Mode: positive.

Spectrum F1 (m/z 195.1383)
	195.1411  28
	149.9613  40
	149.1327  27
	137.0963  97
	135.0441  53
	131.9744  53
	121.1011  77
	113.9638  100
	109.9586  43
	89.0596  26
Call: Neutral losses: CH2O2 to 149.1327. Assigned ions: 137.0963 C9H13O+, 121.1011 C9H13+. C12H19O2+; most likely C12H18O2 as [M+H]+. No structure assigned. Retention time: 197 s.

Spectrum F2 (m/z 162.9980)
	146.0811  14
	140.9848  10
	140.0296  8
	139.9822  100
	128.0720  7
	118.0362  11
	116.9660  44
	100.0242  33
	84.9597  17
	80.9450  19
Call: Reads as inorganic or metal-containing ion. A better scan would help confirm this. Retention time: 181 s.

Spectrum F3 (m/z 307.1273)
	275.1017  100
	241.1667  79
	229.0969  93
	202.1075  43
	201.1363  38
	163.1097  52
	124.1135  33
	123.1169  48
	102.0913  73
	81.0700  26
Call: Neutral losses: CH4O to 275.1017. C15H19N2O5+; most likely C15H18N2O5 as [M+H]+. No structure assigned. A better scan would help confirm this. Retention time: 186 s.

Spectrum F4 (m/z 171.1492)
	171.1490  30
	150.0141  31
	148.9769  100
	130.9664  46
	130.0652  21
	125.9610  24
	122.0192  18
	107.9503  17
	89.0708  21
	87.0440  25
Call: Ion formula probably C9H19N2O+. A better scan would help confirm this. Some main peaks are unassigned, so the spectrum may be mixed. Retention time: 184 s.

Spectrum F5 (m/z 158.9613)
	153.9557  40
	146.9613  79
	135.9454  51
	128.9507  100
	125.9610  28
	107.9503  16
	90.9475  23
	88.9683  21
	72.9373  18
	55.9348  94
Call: Reads as inorganic or metal-containing ion. Retention time: 186 s.

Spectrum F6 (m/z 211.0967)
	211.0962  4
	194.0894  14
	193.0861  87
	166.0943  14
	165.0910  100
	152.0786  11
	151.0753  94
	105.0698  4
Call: Neutral losses: H2O to 193.0861, CH2O2 to 165.0910, C2H4O2 to 151.0753. Assigned ions: 165.0910 C10H13O2+, 151.0753 C9H11O2+. [M+H]+ of C11H14O4; a weak lead is 3-(3,5-dimethoxyphenyl)propanoic acid, COc1cc(CCC(=O)O)cc(OC)c1 or something close to it. Retention time: 193 s.
Ranked candidates for C11H14O4 [M+H]+: 38% 3-(3,5-dimethoxyphenyl)propanoic acid, COc1cc(CCC(=O)O)cc(OC)c1; 62% none of these

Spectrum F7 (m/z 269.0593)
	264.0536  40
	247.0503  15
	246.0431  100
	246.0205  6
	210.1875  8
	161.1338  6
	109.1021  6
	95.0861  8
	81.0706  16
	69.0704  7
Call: By mass alone: 109.1021 C8H13+, 95.0861 C7H11+, 81.0706 C6H9+, 69.0704 C5H9+. No formula scored well. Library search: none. Retention time: 183 s.

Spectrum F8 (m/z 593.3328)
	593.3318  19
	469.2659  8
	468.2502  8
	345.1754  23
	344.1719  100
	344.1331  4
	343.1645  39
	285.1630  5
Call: Fragment formulas: 343.1645 C19H23N2O4+, 285.1630 C22H21+. C33H45N4O6+; most likely C33H44N4O6 as [M+H]+. No structure assigned. Retention time: 188 s.
Ranked candidates for C33H44N4O6 [M+H]+: 16% CCC1=C(C)C(Cc2[nH]c(C=C3N=C(CC4NC(=O)C(C)C4CC)C(C)=C3CCC(=O)O)c(CCC(=O)O)c2C)NC1=O (in silico); 84% none of these

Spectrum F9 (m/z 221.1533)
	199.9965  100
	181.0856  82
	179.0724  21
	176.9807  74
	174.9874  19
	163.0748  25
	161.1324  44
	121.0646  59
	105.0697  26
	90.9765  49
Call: Neutral losses: C2H4O2 to 161.1324. Fragments: 161.1324 C12H17+, 121.0646 C8H9O+, 105.0697 C8H9+. Ion formula probably C14H21O2+. Some main peaks are unassigned, so the spectrum may be mixed. Retention time: 182 s.

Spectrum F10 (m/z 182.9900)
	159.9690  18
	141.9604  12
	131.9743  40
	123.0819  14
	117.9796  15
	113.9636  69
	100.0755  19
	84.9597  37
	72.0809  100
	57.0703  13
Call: Reads as inorganic or metal-containing ion. Retention time: 181 s.

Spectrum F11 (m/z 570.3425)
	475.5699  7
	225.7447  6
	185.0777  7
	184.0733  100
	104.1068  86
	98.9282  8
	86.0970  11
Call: Fragments: 184.0733 C5H15NO4P+, 104.1068 C5H14NO+. Tentatively the lipid LPC 18:1;O3 (C26H52NO10P, [M+H]+). Retention time: 187 s.

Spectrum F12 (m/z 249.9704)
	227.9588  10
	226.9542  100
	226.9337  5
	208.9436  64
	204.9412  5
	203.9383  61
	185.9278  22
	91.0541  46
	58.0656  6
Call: Reads as inorganic or metal-containing ion. Retention time: 195 s.

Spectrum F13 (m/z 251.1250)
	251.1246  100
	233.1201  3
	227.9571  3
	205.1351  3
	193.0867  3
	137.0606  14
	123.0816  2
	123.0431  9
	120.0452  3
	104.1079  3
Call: Ion formula probably C12H20NaO4+. A better scan would help confirm this. Retention time: 192 s.

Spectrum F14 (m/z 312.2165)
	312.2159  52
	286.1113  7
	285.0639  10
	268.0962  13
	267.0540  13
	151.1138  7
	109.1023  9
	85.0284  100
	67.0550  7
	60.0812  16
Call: Ion formula probably C17H30NO4+. A better scan would help confirm this. Retention time: 192 s.

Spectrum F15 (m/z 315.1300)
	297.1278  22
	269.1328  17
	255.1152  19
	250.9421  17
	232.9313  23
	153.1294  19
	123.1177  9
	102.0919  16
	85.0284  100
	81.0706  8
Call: By mass alone: 102.0919 C5H12NO+, 85.0284 C4H5O2+, 81.0706 C6H9+. No formula scored well. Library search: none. Retention time: 198 s.

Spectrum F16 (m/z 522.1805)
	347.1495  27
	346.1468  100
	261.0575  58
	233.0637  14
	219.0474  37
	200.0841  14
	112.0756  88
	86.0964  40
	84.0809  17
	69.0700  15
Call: Neutral losses: C6H8O6 to 346.1468. By mass alone: 86.0964 C5H12N+, 84.0809 C5H10N+, 69.0700 C5H9+. Possible markers: 86.0964 (leucine or isoleucine immonium), 84.0809 (lysine or pipecolate immonium). No formula scored well. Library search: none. Retention time: 196 s.

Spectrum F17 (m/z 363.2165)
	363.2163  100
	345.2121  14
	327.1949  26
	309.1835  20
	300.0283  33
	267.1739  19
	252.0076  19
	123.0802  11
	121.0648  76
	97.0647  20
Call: Neutral losses: 2 H2O to 327.1949, 3 H2O to 309.1835. [M+H]+ of C21H30O5; a weak lead is Hydrocortisone, CC12CCC(=O)C=C1CCC1C2C(O)CC2(C)C1CCC2(O)C(=O)CO or something close to it. Retention time: 192 s.
Ranked candidates for C21H30O5 [M+H]+: 27% 18-hydroxycorticosterone, CC12CCC(=O)C=C1CCC1C2C(O)CC2(CO)C(C(=O)CO)CCC12; 12% 6beta,16alpha,17alpha-trihydroxyprogesterone, CC(=O)C1(O)C(O)CC2C3CC(O)C4=CC(=O)CCC4(C)C3CCC21C; 6% Hydrocortisone, CC12CCC(=O)C=C1CCC1C2C(O)CC2(C)C1CCC2(O)C(=O)CO; 5% CC12CCC(=O)C=C1CCC1C2C(O)CC23COC(O)(CO)C2CCC13; 4% CC12CCC(=O)C=C1CCC1C2C(O)CC2(C)C(C(=O)C(O)O)CCC12; 46% none of these

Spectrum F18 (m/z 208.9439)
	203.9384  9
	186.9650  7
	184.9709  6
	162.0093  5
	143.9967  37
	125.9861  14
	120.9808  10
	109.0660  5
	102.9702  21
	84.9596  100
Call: Reads as inorganic or metal-containing ion. Retention time: 188 s.

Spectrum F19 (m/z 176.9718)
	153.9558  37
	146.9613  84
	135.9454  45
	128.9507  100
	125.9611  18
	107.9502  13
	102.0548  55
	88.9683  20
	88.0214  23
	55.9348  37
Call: Reads as inorganic or metal-containing ion. Retention time: 183 s.

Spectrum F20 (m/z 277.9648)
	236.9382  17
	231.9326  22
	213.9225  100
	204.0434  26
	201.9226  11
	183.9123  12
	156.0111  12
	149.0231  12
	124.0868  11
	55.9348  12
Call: Reads as inorganic or metal-containing ion. Retention time: 191 s.

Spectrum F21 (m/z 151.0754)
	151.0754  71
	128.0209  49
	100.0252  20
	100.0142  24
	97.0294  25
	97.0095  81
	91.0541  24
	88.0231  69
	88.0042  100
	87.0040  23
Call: Neutral losses: C2H4O2 to 91.0541. The ion is C9H11O2+. Possibly formed in the source. Some main peaks are unassigned, so the spectrum may be mixed. Retention time: 193 s.

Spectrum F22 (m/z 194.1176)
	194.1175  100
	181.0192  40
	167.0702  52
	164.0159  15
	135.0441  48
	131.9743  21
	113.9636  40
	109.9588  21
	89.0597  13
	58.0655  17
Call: Neutral losses: C3H9N to 135.0441. Main product ions: 135.0441 C8H7O2+, 58.0655 C3H8N+. C11H16NO2+; most likely C11H15NO2 as [M+H]+. No structure assigned. Some main peaks are unassigned, so the spectrum may be mixed. Retention time: 185 s.

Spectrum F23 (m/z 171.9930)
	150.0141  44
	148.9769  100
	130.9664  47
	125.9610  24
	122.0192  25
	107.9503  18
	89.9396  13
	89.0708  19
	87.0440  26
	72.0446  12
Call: Reads as inorganic or metal-containing ion. Retention time: 185 s.

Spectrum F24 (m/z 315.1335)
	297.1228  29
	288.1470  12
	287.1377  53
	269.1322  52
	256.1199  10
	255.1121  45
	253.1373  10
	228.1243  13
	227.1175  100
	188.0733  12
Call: Neutral losses: H2O to 297.1228, CO to 287.1377, C2H4O2 to 255.1121. Fragment formulas: 297.1228 C17H17N2O3+, 287.1377 C16H19N2O3+, 255.1121 C15H15N2O2+, 227.1175 C14H15N2O+. C17H19N2O4+; most likely C17H18N2O4 as [M+H]+. No structure assigned. Retention time: 186 s.
Ranked candidates for C17H18N2O4 [M+H]+: 27% C=CC1=C(C)C(=O)NC1=Cc1[nH]c(C=O)c(CCC(=O)O)c1C; 6% C=CC1=C(C)C(=Cc2[nH]c(C=O)c(CCC(=O)O)c2C)NC1=O; 67% none of these

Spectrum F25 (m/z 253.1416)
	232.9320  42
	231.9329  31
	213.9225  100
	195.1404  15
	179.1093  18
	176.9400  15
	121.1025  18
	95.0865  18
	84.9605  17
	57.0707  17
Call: Ion formula probably C14H21O4+. The call may need more than this one scan. Some main peaks are unassigned, so the spectrum may be mixed. Retention time: 190 s.

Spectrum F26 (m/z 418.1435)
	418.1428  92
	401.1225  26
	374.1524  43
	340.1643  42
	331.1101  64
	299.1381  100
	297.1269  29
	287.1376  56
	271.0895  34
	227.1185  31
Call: Neutral losses: CO2 to 374.1524. Candidate ion formulas, none certain: C20H24N3O5S+ (score 0.57, explains 83%). The first would be C20H23N3O5S as [M+H]+. If C20H24N3O5S+: assigned ions: 374.1524 C19H24N3O3S+, 331.1101 C17H19N2O3S+, 299.1381 C17H19N2O3+, 287.1376 C16H19N2O3+. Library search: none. Retention time: 188 s.

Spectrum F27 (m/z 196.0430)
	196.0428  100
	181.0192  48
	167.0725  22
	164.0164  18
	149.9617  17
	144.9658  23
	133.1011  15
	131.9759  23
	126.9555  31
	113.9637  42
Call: Neutral losses: CH4O to 164.0164. Ion formula probably C9H10NO2S+. The call may need more than this one scan. Retention time: 186 s.

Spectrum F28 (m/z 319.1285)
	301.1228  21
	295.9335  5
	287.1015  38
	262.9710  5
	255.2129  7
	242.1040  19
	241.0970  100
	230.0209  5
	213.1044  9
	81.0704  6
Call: Neutral losses: CH4O to 287.1015. Peaks explained: 287.1015 C15H15N2O4+, 241.0970 C14H13N2O2+, 81.0704 C6H9+. C16H19N2O5+; most likely C16H18N2O5 as [M+H]+. No structure assigned. Retention time: 198 s.

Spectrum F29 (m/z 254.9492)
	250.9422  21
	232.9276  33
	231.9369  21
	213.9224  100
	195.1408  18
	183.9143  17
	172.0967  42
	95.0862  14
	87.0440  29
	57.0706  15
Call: Reads as inorganic or metal-containing ion. A better scan would help confirm this. Retention time: 191 s.

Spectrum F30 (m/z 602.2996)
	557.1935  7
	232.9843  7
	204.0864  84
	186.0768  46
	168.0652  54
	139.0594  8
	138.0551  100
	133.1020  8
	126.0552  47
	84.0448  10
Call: Fragments: 204.0864 C8H14NO5+, 168.0652 C8H10NO3+, 138.0551 C7H8NO2+, 126.0552 C6H8NO2+. Ion formula probably C29H48NO10S+. Retention time: 184 s.

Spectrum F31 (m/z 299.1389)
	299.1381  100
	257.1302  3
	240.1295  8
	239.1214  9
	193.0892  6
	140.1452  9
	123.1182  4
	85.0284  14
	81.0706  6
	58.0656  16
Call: Ion formula probably C17H19N2O3+. A better scan would help confirm this. Retention time: 192 s.

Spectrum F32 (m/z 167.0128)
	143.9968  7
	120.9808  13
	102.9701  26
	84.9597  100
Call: Reads as inorganic or metal-containing ion. Retention time: 184 s.

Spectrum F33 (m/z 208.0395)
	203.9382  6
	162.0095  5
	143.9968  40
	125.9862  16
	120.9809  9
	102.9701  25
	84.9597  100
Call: Reads as calcium adduct ion (CaC7H10N3O2+). Retention time: 189 s.

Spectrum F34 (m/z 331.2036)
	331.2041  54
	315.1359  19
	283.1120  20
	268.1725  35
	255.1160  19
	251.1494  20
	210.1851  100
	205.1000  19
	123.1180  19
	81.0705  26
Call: Fragments: 268.1725 C15H26NOS+, 210.1851 C13H24NO+. Ion formula probably C16H31N2O3S+. Retention time: 185 s.

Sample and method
Organism or sample type: Homo sapiens
MS platform: Q Exactive
Preparation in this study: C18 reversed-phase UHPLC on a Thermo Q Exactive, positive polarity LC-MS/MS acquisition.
Material: blood plasma
Method: C18 RP-UHPLC, positive mode, Q Exactive
Title: ONR HumanStudy
